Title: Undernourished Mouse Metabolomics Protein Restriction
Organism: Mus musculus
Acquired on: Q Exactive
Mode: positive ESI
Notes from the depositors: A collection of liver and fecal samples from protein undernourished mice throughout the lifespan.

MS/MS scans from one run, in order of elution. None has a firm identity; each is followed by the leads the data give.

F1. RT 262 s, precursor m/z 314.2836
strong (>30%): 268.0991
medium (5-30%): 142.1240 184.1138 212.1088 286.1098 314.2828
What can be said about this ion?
Tentative composition C17H36N3O2+. This scan alone may not settle the call. Much of the strong signal is not assigned to this ion.

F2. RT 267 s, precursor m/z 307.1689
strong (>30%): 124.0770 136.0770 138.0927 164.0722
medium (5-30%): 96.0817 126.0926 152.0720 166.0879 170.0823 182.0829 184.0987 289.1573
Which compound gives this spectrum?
Tentative composition C16H23N2O4+. This scan alone may not settle the call.
Peak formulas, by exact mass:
- 96.0817: C6H10N+
- 124.0770: C7H10NO+
- 126.0926: C7H12NO+
- 136.0770: C8H10NO+
- 138.0927: C8H12NO+
- 152.0720: C8H10NO2+
- 164.0722: C9H10NO2+
- 166.0879: C9H12NO2+
- 170.0823: C8H12NO3+
- 182.0829: C9H12NO3+
- 184.0987: C9H14NO3+
- 289.1573: C16H21N2O3+ (loss of H2O)

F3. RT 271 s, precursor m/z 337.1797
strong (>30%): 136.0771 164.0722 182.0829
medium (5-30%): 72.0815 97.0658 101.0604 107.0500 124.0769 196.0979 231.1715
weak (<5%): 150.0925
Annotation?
Tentative composition C17H25N2O5+. This scan alone may not settle the call.
Peak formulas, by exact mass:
- 72.0815: C4H10N+
- 97.0658: C6H9O+
- 101.0604: C5H9O2+
- 107.0500: C7H7O+
- 124.0769: C7H10NO+
- 136.0771: C8H10NO+
- 150.0925: C9H12NO+
- 164.0722: C9H10NO2+
- 182.0829: C9H12NO3+
- 196.0979: C10H14NO3+

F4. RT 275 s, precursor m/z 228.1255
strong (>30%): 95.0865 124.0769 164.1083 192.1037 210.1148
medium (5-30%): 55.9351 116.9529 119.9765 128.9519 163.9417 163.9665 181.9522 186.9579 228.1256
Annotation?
Likely formula C11H17NO4 ([M+H]+, ion C11H18NO4+). This scan alone may not settle the call.
Peak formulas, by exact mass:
- 95.0865: C7H11+
- 124.0769: C7H10NO+
- 164.1083: C10H14NO+ (loss of CH2O2 + H2O)
- 192.1037: C11H14NO2+ (loss of 2 H2O)
- 210.1148: C11H16NO3+ (loss of H2O)
- 228.1256: precursor

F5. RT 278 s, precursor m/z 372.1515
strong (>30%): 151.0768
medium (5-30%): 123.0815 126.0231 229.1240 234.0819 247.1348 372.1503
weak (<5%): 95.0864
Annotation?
Likely formula C17H25NO6S ([M+H]+, ion C17H26NO6S+). This scan alone may not settle the call.
Peak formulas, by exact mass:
- 95.0864: C7H11+
- 123.0815: C8H11O+
- 126.0231: C2H8NO3S+
- 151.0768: C9H11O2+
- 234.0819: C9H16NO4S+
- 372.1503: precursor
Ranked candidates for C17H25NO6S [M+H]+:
- Cc1c(O)cc2c(c1C)OC(C)(CCC(=O)NCCS(=O)(=O)O)CC2 (in silico): 0.14
- none of these: 0.86

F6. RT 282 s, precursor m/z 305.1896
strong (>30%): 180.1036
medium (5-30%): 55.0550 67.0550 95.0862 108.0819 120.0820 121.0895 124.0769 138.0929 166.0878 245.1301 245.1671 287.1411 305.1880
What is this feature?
Tentative composition C17H25N2O3+. This scan alone may not settle the call.
Peak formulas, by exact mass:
- 55.0550: C4H7+
- 67.0550: C5H7+
- 95.0862: C7H11+
- 108.0819: C7H10N+
- 120.0820: C8H10N+
- 124.0769: C7H10NO+
- 138.0929: C8H12NO+
- 166.0878: C9H12NO2+
- 180.1036: C10H14NO2+
- 245.1301: C14H17N2O2+ (loss of C3H8O)
- 245.1671: C15H21N2O+ (loss of C2H4O2)
- 305.1880: precursor

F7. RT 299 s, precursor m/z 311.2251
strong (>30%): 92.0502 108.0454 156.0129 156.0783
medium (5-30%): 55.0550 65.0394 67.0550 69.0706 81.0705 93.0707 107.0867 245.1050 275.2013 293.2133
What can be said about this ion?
Composition C18H31O4+; not identified further. This scan alone may not settle the call.
Peak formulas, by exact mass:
- 55.0550: C4H7+
- 65.0394: C5H5+
- 67.0550: C5H7+
- 69.0706: C5H9+
- 81.0705: C6H9+
- 93.0707: C7H9+
- 107.0867: C8H11+
- 275.2013: C18H27O2+ (loss of 2 H2O)
- 293.2133: C18H29O3+ (loss of H2O)
Ranked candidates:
- 12-(5-ethyloxolan-2-yl)-7,12-dihydroxydodec-9-enoic acid, CCC1CCC(C(O)CC=CCC(O)CCCCCC(=O)O)O1 as [M+H-H2O]+: 0.06
- Sterebin A, CC(=O)C=CC1C(C)(O)C(O)C(O)C2C(C)(C)CCCC21C as [M+H]+: 0.04
- none of these: 0.90

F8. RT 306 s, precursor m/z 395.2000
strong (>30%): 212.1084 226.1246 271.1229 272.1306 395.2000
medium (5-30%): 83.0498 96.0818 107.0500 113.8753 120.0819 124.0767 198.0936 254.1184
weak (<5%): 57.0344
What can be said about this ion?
Tentative composition C23H27N2O4+. This scan alone may not settle the call.
Peak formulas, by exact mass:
- 57.0344: C3H5O+
- 83.0498: C5H7O+
- 96.0818: C6H10N+
- 107.0500: C7H7O+
- 120.0819: C8H10N+
- 124.0767: C7H10NO+
- 198.0936: C13H12NO+
- 212.1084: C14H14NO+
- 226.1246: C15H16NO+
- 254.1184: C16H16NO2+
- 395.2000: precursor

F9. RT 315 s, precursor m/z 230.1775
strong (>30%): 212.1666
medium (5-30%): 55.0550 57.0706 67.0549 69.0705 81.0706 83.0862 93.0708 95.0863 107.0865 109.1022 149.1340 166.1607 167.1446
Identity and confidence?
Tentative composition C12H24NO3+. This scan alone may not settle the call.
Peak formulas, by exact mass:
- 55.0550: C4H7+
- 57.0706: C4H9+
- 67.0549: C5H7+
- 69.0705: C5H9+
- 81.0706: C6H9+
- 83.0862: C6H11+
- 93.0708: C7H9+
- 95.0863: C7H11+
- 107.0865: C8H11+
- 109.1022: C8H13+
- 149.1340: C11H17+ (loss of CH7NO3)
- 166.1607: C11H20N+ (loss of CH2O2 + H2O)
- 167.1446: C11H19O+ (loss of CH5NO2)
- 212.1666: C12H22NO2+ (loss of H2O)

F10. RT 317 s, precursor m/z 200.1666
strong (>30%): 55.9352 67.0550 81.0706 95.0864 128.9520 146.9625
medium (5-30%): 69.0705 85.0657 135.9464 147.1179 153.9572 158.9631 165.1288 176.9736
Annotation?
Tentative composition C11H22NO2+. This scan alone may not settle the call. Much of the strong signal is not assigned to this ion.

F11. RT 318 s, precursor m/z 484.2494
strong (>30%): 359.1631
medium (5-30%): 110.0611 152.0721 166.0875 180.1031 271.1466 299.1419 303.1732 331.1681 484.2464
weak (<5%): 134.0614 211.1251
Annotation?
Likely formula C26H33N3O6 ([M+H]+, ion C26H34N3O6+). Likely class: Tetrapyrroles and derivatives.
Peak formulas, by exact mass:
- 110.0611: C6H8NO+
- 134.0614: C8H8NO+
- 152.0721: C8H10NO2+
- 166.0875: C9H12NO2+
- 180.1031: C10H14NO2+
- 211.1251: C14H15N2+
- 299.1419: C17H19N2O3+
- 484.2464: precursor

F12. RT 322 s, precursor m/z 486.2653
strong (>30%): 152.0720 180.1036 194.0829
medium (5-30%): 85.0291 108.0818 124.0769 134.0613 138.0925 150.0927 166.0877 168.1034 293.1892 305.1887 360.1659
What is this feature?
Tentative composition C26H36N3O6+. This scan alone may not settle the call.
Peak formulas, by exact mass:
- 85.0291: C4H5O2+
- 108.0818: C7H10N+
- 124.0769: C7H10NO+
- 134.0613: C8H8NO+
- 138.0925: C8H12NO+
- 150.0927: C9H12NO+
- 152.0720: C8H10NO2+
- 166.0877: C9H12NO2+
- 168.1034: C9H14NO2+
- 180.1036: C10H14NO2+
- 194.0829: C10H12NO3+

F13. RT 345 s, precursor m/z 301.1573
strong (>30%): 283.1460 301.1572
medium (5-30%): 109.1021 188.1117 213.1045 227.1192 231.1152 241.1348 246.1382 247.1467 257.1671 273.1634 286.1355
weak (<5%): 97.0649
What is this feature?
Likely formula C17H20N2O3 ([M+H]+, ion C17H21N2O3+).
Peak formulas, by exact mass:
- 97.0649: C6H9O+
- 109.1021: C8H13+
- 213.1045: C13H13N2O+ (loss of C4H8O2)
- 227.1192: C14H15N2O+ (loss of C3H6O2)
- 231.1152: C13H15N2O2+ (loss of C4H6O)
- 241.1348: C15H17N2O+ (loss of C2H4O2)
- 247.1467: C14H19N2O2+ (loss of C3H2O)
- 257.1671: C16H21N2O+ (loss of CO2)
- 283.1460: C17H19N2O2+ (loss of H2O)
- 301.1572: precursor
Ranked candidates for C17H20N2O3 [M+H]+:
- C=CC1=C(C)C(=O)NC1=Cc1[nH]c(C)c(CCC(=O)O)c1C: 0.16
- none of these: 0.84

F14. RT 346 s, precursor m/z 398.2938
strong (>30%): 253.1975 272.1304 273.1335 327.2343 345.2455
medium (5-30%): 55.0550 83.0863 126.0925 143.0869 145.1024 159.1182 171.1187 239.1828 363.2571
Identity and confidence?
Likely formula C22H36O5 ([M+NH4]+, ion C22H40NO5+). This scan alone may not settle the call.
Peak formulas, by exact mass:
- 55.0550: C4H7+
- 83.0863: C6H11+
- 143.0869: C11H11+
- 145.1024: C11H13+
- 159.1182: C12H15+
- 171.1187: C13H15+
- 253.1975: C19H25+
- 327.2343: C22H31O2+ (loss of H9NO3)
- 345.2455: C22H33O3+ (loss of 2 H2O + NH3)
- 363.2571: C22H35O4+ (loss of H2O + NH3)
Ranked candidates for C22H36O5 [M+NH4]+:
- Bisnorcholic acid, CC(C(=O)O)C1CCC2C3C(O)CC4CC(O)CCC4(C)C3CC(O)C12C: 0.32
- Dinoravicholic acid, CC(C(=O)O)C1C(O)CC2C3C(O)CC4CC(O)CCC4(C)C3CCC21C: 0.06
- Dinorhyocholic acid, CC(C(=O)O)C1CCC2C3C(O)C(O)C4CC(O)CCC4(C)C3CCC12C: 0.04
- none of these: 0.58

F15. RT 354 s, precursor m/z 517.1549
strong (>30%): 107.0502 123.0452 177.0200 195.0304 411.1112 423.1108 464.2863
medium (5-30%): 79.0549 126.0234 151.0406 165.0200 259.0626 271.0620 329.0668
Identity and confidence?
Likely formula C29H24O9 ([M+H]+, ion C29H25O9+).
Peak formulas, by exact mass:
- 79.0549: C6H7+
- 107.0502: C7H7O+
- 123.0452: C7H7O2+
- 151.0406: C8H7O3+
- 165.0200: C8H5O4+
- 177.0200: C9H5O4+
- 195.0304: C9H7O5+
- 259.0626: C14H11O5+
- 271.0620: C15H11O5+
- 329.0668: C17H13O7+
- 411.1112: C22H19O8+
- 423.1108: C23H19O8+ (loss of C6H6O)
Ranked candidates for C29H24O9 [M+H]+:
- O=C1c2c(O)c(Cc3ccc(O)cc3)c(O)c(Cc3ccc(O)cc3)c2OC(c2ccc(O)c(O)c2)C1O: 0.47
- none of these: 0.53
